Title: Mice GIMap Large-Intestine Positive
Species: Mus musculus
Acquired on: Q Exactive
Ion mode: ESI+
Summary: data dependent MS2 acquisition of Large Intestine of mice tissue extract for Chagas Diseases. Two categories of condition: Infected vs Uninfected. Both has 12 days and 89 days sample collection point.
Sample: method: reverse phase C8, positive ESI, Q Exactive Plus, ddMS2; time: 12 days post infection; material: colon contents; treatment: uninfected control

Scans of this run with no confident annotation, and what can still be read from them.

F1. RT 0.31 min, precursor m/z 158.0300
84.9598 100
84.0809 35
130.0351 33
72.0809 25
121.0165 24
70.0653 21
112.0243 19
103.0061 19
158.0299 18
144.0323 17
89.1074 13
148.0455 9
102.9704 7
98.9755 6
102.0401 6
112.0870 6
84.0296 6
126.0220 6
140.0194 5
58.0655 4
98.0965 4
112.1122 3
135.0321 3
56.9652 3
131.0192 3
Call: Neutral losses: CO to 130.0351, CH2O2 to 112.0243.

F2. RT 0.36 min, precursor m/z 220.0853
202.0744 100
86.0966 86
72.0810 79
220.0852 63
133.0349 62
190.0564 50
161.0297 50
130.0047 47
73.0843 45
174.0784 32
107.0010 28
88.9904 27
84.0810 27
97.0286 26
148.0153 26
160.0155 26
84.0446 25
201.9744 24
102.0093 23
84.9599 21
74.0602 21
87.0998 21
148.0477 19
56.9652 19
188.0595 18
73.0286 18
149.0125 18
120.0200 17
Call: Neutral losses: H2O to 202.0744, CH4O to 188.0595. Fragments with one fitting formula: 97.0286 C5H5O2+, 86.0966 C5H12N+, 84.0810 C5H10N+, 84.0446 C4H6NO+, 74.0602 C3H8NO+, 73.0286 C3H5O2+, 72.0810 C4H10N+. Often a marker: 86.0966 (leucine or isoleucine immonium), 84.0810 (lysine or pipecolate immonium), 84.0446 (glutamate or glutamine fragment); isomers are possible.

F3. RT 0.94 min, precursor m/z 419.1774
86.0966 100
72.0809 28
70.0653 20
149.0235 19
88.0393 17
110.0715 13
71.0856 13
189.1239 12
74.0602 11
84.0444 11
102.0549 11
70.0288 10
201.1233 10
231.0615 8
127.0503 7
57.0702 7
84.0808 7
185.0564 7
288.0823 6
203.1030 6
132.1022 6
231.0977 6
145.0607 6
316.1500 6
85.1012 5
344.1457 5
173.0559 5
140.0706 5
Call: C16H27N4O9+; most likely C16H26N4O9 as [M+H]+. No structure assigned. Likely class: Polypeptides.
Assigned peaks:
- 344.1457: C14H22N3O7+ (C2H5NO2 lost)
- 316.1500: C13H22N3O6+
- 288.0823: C10H14N3O7+
- 231.0977: C9H15N2O5+
- 231.0615: C8H11N2O6+
- 203.1030: C8H15N2O4+
- 201.1233: C9H17N2O3+
- 189.1239: C8H17N2O3+
- 185.0564: C7H9N2O4+
- 173.0559: C6H9N2O4+
- 149.0235: C8H5O3+
- 145.0607: C5H9N2O3+
- 140.0706: C7H10NO2+
- 132.1022: C6H14NO2+
- 127.0503: C5H7N2O2+
- 110.0715: C5H8N3+
- 102.0549: C4H8NO2+
- 88.0393: C3H6NO2+
- 86.0966: C5H12N+
- 85.1012: C6H13+
- 84.0808: C5H10N+
- 84.0444: C4H6NO+
- 74.0602: C3H8NO+
- 72.0809: C4H10N+
- 71.0856: C5H11+
- 70.0653: C4H8N+
- 70.0288: C3H4NO+
- 57.0702: C4H9+

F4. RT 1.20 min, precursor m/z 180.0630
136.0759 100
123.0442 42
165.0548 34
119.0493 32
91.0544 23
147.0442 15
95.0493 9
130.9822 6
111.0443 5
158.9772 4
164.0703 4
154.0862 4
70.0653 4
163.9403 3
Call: Fragments with one fitting formula: 111.0443 C6H7O2+, 95.0493 C6H7O+.

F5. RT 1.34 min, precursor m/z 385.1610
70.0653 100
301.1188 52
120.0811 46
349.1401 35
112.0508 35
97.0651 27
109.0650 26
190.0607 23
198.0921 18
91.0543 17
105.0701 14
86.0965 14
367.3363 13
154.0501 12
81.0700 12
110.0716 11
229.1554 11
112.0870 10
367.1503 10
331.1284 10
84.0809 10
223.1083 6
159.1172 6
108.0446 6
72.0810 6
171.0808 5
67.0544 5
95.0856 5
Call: Tentative composition C17H25N2O8+. This ion alone may not settle the call.
Assigned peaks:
- 367.1503: C17H23N2O7+ (H2O lost)
- 349.1401: C17H21N2O6+ (2 H2O lost)
- 331.1284: C17H19N2O5+ (3 H2O lost)
- 301.1188: C16H17N2O4+ (CH8O4 lost)
- 229.1554: C11H21N2O3+
- 223.1083: C11H15N2O3+
- 198.0921: C13H12NO+
- 171.0808: C12H11O+
- 159.1172: C12H15+
- 154.0501: C7H8NO3+
- 120.0811: C8H10N+
- 109.0650: C7H9O+
- 108.0446: C6H6NO+
- 105.0701: C8H9+
- 97.0651: C6H9O+
- 95.0856: C7H11+
- 91.0543: C7H7+
- 86.0965: C5H12N+
- 84.0809: C5H10N+
- 81.0700: C6H9+
- 72.0810: C4H10N+
- 70.0653: C4H8N+
- 67.0544: C5H7+

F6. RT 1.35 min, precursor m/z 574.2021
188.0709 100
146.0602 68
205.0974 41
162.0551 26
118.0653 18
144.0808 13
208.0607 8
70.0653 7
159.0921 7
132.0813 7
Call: Fragments with one fitting formula: 159.0921 C10H11N2+, 144.0808 C10H10N+, 132.0813 C9H10N+, 118.0653 C8H8N+, 70.0653 C4H8N+.

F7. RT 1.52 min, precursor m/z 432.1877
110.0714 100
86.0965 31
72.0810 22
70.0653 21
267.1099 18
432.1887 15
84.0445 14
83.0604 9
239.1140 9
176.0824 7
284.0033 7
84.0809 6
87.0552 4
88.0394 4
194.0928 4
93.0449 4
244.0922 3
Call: Tentatively NC(Cc1cnc[nH]1)C(=O)NC(CCC(=O)O)C(=O)NC(Cc1ccccc1)C(=O)O or a related isomer (C20H25N5O6, [M+H]+). Likely class: Polypeptides.
Ranked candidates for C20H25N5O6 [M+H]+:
- NC(Cc1cnc[nH]1)C(=O)NC(CCC(=O)O)C(=O)NC(Cc1ccccc1)C(=O)O: 0.62
- none of these: 0.38
Assigned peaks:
- 432.1887: C20H26N5O6+ (precursor)
- 267.1099: C11H15N4O4+
- 239.1140: C10H15N4O3+
- 176.0824: C9H10N3O+
- 110.0714: C5H8N3+
- 86.0965: C5H12N+
- 84.0809: C5H10N+
- 84.0445: C4H6NO+
- 83.0604: C4H7N2+
- 72.0810: C4H10N+
- 70.0653: C4H8N+

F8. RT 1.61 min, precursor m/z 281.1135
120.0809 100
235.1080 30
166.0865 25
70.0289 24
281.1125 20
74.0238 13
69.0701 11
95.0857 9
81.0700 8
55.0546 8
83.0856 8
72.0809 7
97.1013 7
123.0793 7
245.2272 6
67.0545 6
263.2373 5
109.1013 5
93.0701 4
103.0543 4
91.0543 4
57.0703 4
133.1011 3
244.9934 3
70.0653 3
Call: [M+H]+ of C13H16N2O5; probably Asp-Phe, NC(CC(=O)O)C(=O)NC(Cc1ccccc1)C(=O)O or a near isomer. Likely class: Carboxylic acids and derivatives.
Ranked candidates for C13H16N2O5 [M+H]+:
- Asp-Phe, NC(CC(=O)O)C(=O)NC(Cc1ccccc1)C(=O)O: 0.48
- beta-aspartyl-phenylalanine, NC(CC(=O)NC(Cc1ccccc1)C(=O)O)C(=O)O: 0.09
- none of these: 0.43
Assigned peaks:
- 281.1125: C13H17N2O5+ (precursor)
- 235.1080: C12H15N2O3+ (CH2O2 lost)
- 166.0865: C9H12NO2+
- 120.0809: C8H10N+
- 109.1013: C8H13+
- 103.0543: C8H7+
- 97.1013: C7H13+
- 95.0857: C7H11+
- 93.0701: C7H9+
- 91.0543: C7H7+
- 83.0856: C6H11+
- 81.0700: C6H9+
- 74.0238: C2H4NO2+
- 72.0809: C4H10N+
- 70.0289: C3H4NO+
- 69.0701: C5H9+
- 67.0545: C5H7+
- 57.0703: C4H9+
- 55.0546: C4H7+

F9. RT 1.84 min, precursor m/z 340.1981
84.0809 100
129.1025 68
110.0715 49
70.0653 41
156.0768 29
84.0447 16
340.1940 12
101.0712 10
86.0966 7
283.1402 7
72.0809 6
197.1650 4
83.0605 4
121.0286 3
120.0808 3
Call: C15H26N5O4+; most likely C15H25N5O4 as [M+H]+. No structure assigned.
Ranked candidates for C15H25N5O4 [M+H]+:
- CCC(C)C(NC(=O)C(Cc1cnc[nH]1)NC(=O)C(C)N)C(=O)O: 0.11
- none of these: 0.89
Assigned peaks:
- 283.1402: C12H19N4O4+ (C3H7N lost)
- 197.1650: C11H21N2O+
- 156.0768: C6H10N3O2+
- 129.1025: C6H13N2O+
- 110.0715: C5H8N3+
- 101.0712: C4H9N2O+
- 86.0966: C5H12N+
- 84.0809: C5H10N+
- 84.0447: C4H6NO+
- 72.0809: C4H10N+
- 70.0653: C4H8N+

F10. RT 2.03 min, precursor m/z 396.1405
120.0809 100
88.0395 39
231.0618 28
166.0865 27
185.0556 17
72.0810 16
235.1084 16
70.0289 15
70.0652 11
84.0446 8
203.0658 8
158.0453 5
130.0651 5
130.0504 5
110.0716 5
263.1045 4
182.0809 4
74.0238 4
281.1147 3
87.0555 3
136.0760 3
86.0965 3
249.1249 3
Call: Tentatively Asp-Asp-Phe, NC(CC(=O)O)C(=O)NC(CC(=O)O)C(=O)NC(Cc1ccccc1)C(=O)O or a related isomer (C17H21N3O8, [M+H]+).
Ranked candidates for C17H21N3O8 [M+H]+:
- NC(CC(=O)NC(CC(=O)O)C(=O)NC(Cc1ccccc1)C(=O)O)C(=O)O: 0.20
- Asp-Asp-Phe, NC(CC(=O)O)C(=O)NC(CC(=O)O)C(=O)NC(Cc1ccccc1)C(=O)O: 0.16
- none of these: 0.64
Assigned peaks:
- 235.1084: C12H15N2O3+
- 231.0618: C8H11N2O6+
- 203.0658: C7H11N2O5+
- 185.0556: C7H9N2O4+
- 182.0809: C9H12NO3+
- 166.0865: C9H12NO2+
- 158.0453: C6H8NO4+
- 130.0651: C9H8N+
- 130.0504: C5H8NO3+
- 120.0809: C8H10N+
- 110.0716: C5H8N3+
- 88.0395: C3H6NO2+
- 84.0446: C4H6NO+
- 72.0810: C4H10N+
- 70.0652: C4H8N+
- 70.0289: C3H4NO+

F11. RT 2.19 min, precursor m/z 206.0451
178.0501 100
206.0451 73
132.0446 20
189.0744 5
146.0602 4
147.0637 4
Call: [M+H]+ of C10H7NO4, probably xanthurenic acid, O=C(O)c1cc(O)c2cccc(O)c2n1. Likely class: Quinolines and derivatives.
Ranked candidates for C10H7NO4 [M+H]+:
- xanthurenic acid, O=C(O)c1cc(O)c2cccc(O)c2n1: 0.71
- 6-hydroxykynurenic acid, O=C(O)c1cc(=O)c2cc(O)ccc2[nH]1: 0.04
- none of these: 0.25
Assigned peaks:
- 206.0451: C10H8NO4+ (precursor)
- 178.0501: C9H8NO3+ (CO lost)
- 132.0446: C8H6NO+ (C2H2O3 lost)

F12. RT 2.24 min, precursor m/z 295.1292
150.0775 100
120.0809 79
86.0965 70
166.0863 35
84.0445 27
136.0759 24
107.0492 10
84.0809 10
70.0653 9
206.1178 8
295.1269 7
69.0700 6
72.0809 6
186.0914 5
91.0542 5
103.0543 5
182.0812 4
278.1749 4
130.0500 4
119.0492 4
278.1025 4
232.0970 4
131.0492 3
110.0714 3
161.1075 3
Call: [M+H]+ of C14H18N2O5, probably Glutamylphenylalanine, NC(CCC(=O)NC(Cc1ccccc1)C(=O)O)C(=O)O. Likely class: Carboxylic acids and derivatives.
Ranked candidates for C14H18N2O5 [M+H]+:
- Glutamylphenylalanine, NC(CCC(=O)NC(Cc1ccccc1)C(=O)O)C(=O)O: 0.74
- none of these: 0.26
Assigned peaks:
- 295.1269: C14H19N2O5+ (precursor)
- 206.1178: C12H16NO2+ (C2H3NO3 lost)
- 186.0914: C12H12NO+
- 182.0812: C9H12NO3+
- 166.0863: C9H12NO2+ from *NC(Cc1ccccc1)C(=O)O
- 136.0759: C8H10NO+
- 130.0500: C5H8NO3+ from *C(=O)CCC(N)C(=O)O
- 120.0809: C8H10N+ phenylalanine immonium
- 119.0492: C8H7O+
- 107.0492: C7H7O+
- 103.0543: C8H7+
- 91.0542: C7H7+ benzyl/tropylium
- 86.0965: C5H12N+
- 84.0809: C5H10N+
- 84.0445: C4H6NO+
- 72.0809: C4H10N+
- 70.0653: C4H8N+
- 69.0700: C5H9+

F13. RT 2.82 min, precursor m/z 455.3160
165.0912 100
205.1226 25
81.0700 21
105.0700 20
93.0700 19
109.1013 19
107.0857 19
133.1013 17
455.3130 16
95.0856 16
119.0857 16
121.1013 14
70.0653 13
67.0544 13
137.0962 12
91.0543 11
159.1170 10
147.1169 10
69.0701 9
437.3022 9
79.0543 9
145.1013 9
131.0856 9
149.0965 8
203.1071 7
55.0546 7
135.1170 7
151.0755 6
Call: Fragments with one fitting formula: 159.1170 C12H15+, 149.0965 C10H13O+, 147.1169 C11H15+, 145.1013 C11H13+, 137.0962 C9H13O+, 135.1170 C10H15+, 133.1013 C10H13+, 131.0856 C10H11+, 121.1013 C9H13+, 119.0857 C9H11+, 109.1013 C8H13+, 107.0857 C8H11+, 105.0700 C8H9+, 95.0856 C7H11+, 93.0700 C7H9+, 91.0543 C7H7+, 81.0700 C6H9+, 79.0543 C6H7+, 70.0653 C4H8N+, 69.0701 C5H9+, 67.0544 C5H7+, 55.0546 C4H7+.

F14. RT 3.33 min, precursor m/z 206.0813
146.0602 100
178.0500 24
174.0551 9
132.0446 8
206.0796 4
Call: Tentatively Methyl oxindole-3-acetate, COC(=O)CC1C(=O)Nc2ccccc21 (C11H11NO3, [M+H]+). Likely class: Indoles and derivatives.
Ranked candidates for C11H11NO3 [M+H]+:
- Methyl oxindole-3-acetate, COC(=O)CC1C(=O)Nc2ccccc21: 0.65
- 2-(4-oxo-2,3-dihydro-1H-quinolin-2-yl)acetic acid, O=C(O)CC1CC(=O)c2ccccc2N1: 0.04
- none of these: 0.31
Assigned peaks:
- 206.0796: C11H12NO3+ (precursor)
- 178.0500: C9H8NO3+ (C2H4 lost)
- 174.0551: C10H8NO2+ (CH4O lost)
- 146.0602: C9H8NO+ (C2H4O2 lost)
- 132.0446: C8H6NO+ (C3H6O2 lost)

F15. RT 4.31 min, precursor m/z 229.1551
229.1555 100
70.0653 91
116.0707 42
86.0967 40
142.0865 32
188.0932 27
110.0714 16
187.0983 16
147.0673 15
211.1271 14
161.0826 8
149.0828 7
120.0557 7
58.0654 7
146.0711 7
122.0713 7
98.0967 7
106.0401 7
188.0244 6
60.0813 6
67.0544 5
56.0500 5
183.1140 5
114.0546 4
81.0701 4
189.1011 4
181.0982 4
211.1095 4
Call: C11H21N2O3+; most likely C11H20N2O3 as [M+H]+. No structure assigned. Likely class: Carboxylic acids and derivatives.
Ranked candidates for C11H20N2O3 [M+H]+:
- Leucylproline, CC(C)CC(N)C(=O)N1CCCC1C(=O)O: 0.08
- H-Ile-Pro-OH, CCC(C)C(N)C(=O)N1CCCC1C(=O)O: 0.04
- none of these: 0.88
Assigned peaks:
- 229.1555: C11H21N2O3+ (precursor)
- 183.1140: C9H15N2O2+ (C2H6O lost)
- 181.0982: C9H13N2O2+ (C2H8O lost)
- 147.0673: C9H9NO+•
- 142.0865: C7H12NO2+ (C4H9NO lost)
- 116.0707: C5H10NO2+
- 114.0546: C5H8NO2+
- 98.0967: C6H12N+
- 86.0967: C5H12N+
- 81.0701: C6H9+
- 70.0653: C4H8N+
- 67.0544: C5H7+
- 60.0813: C3H10N+
- 58.0654: C3H8N+
- 56.0500: C3H6N+
